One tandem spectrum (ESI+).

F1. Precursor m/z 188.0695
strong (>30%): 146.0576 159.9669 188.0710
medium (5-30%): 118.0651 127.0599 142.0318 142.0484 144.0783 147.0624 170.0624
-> The ion is C11H10NO2+. Eluted at 0.3 min.

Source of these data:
Source: Citrus sinensis
Instrument: maXis 4G
Study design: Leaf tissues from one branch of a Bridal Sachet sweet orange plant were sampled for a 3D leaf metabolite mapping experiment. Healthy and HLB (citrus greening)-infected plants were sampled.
Sample: extract: ethanol (100%); material: leaf
Project: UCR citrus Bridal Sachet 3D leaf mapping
